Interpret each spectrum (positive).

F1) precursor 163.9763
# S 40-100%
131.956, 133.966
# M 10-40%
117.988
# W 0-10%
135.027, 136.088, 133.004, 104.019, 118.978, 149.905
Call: Reads as inorganic or metal-containing ion. This scan alone may not settle the call. (p = 0.75). RT = 1085 s

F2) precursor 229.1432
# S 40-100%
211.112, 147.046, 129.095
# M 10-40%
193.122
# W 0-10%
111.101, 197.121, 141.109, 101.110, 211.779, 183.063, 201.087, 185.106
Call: Best ion formula, uncertain: C12H21O4+. This scan alone may not settle the call. Some main peaks are unassigned, so the spectrum may be mixed. RT = 1086 s

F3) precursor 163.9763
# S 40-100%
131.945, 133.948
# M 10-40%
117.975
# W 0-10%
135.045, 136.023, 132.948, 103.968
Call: Reads as inorganic or metal-containing ion. This scan alone may not settle the call. (p = 0.75). RT = 1086 s

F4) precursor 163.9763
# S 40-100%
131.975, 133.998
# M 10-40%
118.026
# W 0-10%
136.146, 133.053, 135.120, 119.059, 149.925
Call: Reads as inorganic or metal-containing ion. This scan alone may not settle the call. (p = 0.72). RT = 1087 s

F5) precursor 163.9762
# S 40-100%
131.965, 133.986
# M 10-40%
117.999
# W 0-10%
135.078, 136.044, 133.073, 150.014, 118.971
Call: Reads as inorganic or metal-containing ion. This scan alone may not settle the call. (p = 0.73). RT = 1088 s

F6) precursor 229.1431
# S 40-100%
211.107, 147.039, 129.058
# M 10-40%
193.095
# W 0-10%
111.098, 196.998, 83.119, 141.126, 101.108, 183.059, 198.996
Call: Best ion formula, uncertain: C12H21O4+. This scan alone may not settle the call. Some main peaks are unassigned, so the spectrum may be mixed. RT = 1089 s

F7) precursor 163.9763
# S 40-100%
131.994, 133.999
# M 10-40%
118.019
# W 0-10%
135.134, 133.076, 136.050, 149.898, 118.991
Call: Reads as inorganic or metal-containing ion. This scan alone may not settle the call. (p = 0.74). RT = 1090 s

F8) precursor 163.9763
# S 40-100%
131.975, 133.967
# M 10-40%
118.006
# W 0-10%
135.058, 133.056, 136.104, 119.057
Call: Reads as inorganic or metal-containing ion. This scan alone may not settle the call. (p = 0.73). RT = 1091 s

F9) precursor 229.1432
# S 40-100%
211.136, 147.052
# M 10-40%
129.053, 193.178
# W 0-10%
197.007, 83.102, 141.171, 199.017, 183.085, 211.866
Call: The ion is C12H21O4+. This scan alone may not settle the call. RT = 1091 s

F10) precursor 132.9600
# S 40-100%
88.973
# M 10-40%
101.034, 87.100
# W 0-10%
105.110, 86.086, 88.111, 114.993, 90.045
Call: Reads as inorganic or metal-containing ion. This scan alone may not settle the call. (p = 0.78). RT = 1091 s

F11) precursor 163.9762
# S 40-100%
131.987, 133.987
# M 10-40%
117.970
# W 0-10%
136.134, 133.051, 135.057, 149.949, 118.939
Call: Reads as inorganic or metal-containing ion. (p = 0.65). RT = 1092 s

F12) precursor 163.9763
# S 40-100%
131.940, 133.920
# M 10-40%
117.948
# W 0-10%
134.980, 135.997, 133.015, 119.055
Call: Reads as inorganic or metal-containing ion. (p = 0.80). RT = 1093 s

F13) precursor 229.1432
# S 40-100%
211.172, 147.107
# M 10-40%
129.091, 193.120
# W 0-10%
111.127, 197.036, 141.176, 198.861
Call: Best ion formula, uncertain: C12H21O4+. This scan alone may not settle the call. Some main peaks are unassigned, so the spectrum may be mixed. RT = 1093 s

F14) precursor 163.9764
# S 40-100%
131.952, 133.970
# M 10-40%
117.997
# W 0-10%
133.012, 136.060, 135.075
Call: Reads as inorganic or metal-containing ion. This scan alone may not settle the call. (p = 0.70). RT = 1094 s

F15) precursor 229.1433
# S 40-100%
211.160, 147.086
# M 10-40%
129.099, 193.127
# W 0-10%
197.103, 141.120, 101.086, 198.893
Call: Best ion formula, uncertain: C12H21O4+. This scan alone may not settle the call. Some main peaks are unassigned, so the spectrum may be mixed. RT = 1094 s

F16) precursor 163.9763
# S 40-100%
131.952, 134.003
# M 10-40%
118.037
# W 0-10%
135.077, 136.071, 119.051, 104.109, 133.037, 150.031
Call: Reads as inorganic or metal-containing ion. This scan alone may not settle the call. (p = 0.72). RT = 1095 s

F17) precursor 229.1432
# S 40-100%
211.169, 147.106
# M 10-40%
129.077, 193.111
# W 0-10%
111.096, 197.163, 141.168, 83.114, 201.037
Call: The ion is C12H21O4+. This scan alone may not settle the call. Some main peaks are unassigned, so the spectrum may be mixed. RT = 1095 s

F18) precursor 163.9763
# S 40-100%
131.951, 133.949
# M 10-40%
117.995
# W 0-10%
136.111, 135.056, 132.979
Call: Reads as inorganic or metal-containing ion. This scan alone may not settle the call. (p = 0.77). RT = 1096 s

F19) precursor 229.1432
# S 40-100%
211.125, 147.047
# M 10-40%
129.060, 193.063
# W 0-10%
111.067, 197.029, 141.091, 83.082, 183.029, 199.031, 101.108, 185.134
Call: Best ion formula, uncertain: C12H21O4+. This scan alone may not settle the call. Some main peaks are unassigned, so the spectrum may be mixed. RT = 1096 s

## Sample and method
Sample origin: Homo sapiens
Acquired on: LTQ Orbitrap Velos (Thermo Scientific)
Material: maternal plasma
Project: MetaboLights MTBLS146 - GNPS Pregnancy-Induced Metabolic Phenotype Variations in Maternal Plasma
Tags: Homo sapiens
Accession: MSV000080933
